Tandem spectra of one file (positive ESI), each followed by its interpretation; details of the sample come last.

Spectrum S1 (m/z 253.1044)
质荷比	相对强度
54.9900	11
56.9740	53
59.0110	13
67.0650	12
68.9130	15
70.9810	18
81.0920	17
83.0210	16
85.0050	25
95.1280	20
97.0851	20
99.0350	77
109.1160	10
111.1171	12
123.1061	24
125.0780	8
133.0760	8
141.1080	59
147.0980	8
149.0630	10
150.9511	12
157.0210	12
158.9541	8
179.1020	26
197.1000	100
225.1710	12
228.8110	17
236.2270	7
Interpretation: No formula scored well. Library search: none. It comes off at 59.2 min.

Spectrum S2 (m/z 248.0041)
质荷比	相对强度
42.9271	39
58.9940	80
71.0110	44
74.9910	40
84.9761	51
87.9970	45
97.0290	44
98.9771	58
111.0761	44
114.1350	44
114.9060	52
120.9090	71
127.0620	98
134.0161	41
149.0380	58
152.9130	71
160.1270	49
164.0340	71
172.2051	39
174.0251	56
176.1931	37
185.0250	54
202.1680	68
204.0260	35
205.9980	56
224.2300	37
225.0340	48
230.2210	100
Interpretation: No formula scored well. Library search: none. It comes off at 59.2 min.

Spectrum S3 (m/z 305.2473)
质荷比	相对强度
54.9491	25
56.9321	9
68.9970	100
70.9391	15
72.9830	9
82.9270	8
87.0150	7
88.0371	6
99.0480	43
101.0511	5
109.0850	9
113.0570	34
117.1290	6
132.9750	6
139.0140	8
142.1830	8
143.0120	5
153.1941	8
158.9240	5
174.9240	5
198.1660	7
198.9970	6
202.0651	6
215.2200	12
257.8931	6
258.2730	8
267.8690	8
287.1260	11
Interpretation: Tentative composition C20H33O2+. Much of the strong signal is not assigned to this ion. It comes off at 59.2 min.

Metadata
Sample origin: Homo sapiens
MS platform: Orbitrap Eclipse
Material: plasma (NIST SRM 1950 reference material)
Method: MS/MS in quadrupole linear ion trap
Study: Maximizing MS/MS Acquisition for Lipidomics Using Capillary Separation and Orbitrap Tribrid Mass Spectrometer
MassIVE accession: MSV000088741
